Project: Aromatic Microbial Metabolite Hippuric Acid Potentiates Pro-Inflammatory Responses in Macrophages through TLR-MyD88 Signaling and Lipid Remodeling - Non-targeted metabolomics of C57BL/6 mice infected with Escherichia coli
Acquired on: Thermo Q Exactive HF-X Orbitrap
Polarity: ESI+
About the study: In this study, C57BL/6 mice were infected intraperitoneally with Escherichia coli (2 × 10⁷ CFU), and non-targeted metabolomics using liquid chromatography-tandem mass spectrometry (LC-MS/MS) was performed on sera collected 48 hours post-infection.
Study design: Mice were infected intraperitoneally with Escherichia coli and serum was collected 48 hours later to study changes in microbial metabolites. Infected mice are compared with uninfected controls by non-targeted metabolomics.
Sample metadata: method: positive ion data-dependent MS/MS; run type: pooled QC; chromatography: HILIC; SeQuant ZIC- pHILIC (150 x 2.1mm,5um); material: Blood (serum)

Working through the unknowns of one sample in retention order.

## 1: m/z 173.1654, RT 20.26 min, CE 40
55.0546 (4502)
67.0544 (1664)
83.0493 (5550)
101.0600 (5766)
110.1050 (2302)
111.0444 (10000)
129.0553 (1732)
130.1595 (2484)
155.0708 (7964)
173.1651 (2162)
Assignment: Ion C9H21N2O+, likely [M+H]+ of C9H20N2O; structure open. The spectrum may be mixed.

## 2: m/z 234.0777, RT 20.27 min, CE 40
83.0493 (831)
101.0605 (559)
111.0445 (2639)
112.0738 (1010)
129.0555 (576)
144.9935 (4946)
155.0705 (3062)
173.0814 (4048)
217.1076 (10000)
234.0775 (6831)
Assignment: Tentative composition C7H17NNaO4S+. The spectrum may be mixed.

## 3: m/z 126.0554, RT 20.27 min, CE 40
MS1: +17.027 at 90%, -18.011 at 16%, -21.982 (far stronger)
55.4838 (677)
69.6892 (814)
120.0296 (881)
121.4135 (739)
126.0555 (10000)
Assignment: The ion is C6H8NO2+. A better scan would help confirm this.

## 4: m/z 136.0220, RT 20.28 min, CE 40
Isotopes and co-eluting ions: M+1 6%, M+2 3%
109.0109 (706) C6H5S+
114.0614 (143)
136.0220 (10000) C7H6NS+ (precursor)
Assignment: The ion is C7H6NS+. A better scan would help confirm this.

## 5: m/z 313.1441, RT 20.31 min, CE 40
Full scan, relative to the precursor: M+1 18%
91.0545 (10000) C7H7+
105.0448 (298)
149.0238 (3682) C8H5O3+
165.1395 (218)
193.1343 (1010)
Assignment: Likely Benzyl butyl phthalate, CCCCOC(=O)c1ccccc1C(=O)OCc1ccccc1 or a close isomer (C19H20O4, [M+H]+). Likely class: Benzene and substituted derivatives.
Possible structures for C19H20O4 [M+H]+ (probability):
86% Benzyl butyl phthalate, CCCCOC(=O)c1ccccc1C(=O)OCc1ccccc1
14% other

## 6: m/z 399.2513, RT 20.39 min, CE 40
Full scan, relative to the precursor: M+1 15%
55.0546 (2303) C4H7+
57.0702 (4976) C4H9+
98.9843 (2462) H4O4P+
199.0732 (10000) C6H16O5P+
233.1646 (2363)
299.1620 (7095) C12H28O6P+
307.1674 (5000)
328.6545 (2352)
Assignment: [M+H]+ of C18H39O7P; best candidate, uncertain: Tri(butoxyethyl)phosphate, CCCCOCCOP(=O)(OCCOCCCC)OCCOCCCC. Likely class: Organic phosphoric acids and derivatives.
Possible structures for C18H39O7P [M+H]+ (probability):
61% Tri(butoxyethyl)phosphate, CCCCOCCOP(=O)(OCCOCCCC)OCCOCCCC
4% tris[1-(2-methylpropoxy)ethyl] phosphate, CC(C)COC(C)OP(=O)(OC(C)OCC(C)C)OC(C)OCC(C)C
3% tris(4-ethoxybutyl) phosphate, CCOCCCCOP(=O)(OCCCCOCC)OCCCCOCC
32% other

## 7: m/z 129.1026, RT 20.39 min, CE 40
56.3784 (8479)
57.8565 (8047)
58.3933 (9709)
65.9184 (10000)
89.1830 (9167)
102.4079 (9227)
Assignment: Tentative composition C6H13N2O+. Another ion of the same compound would help confirm this. The spectrum may be mixed.

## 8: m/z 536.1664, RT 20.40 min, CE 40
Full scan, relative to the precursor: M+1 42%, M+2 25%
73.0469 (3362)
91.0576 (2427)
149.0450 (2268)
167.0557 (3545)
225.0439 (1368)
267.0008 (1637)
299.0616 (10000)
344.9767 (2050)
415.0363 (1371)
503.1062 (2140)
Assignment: Reads as siloxane background ion.
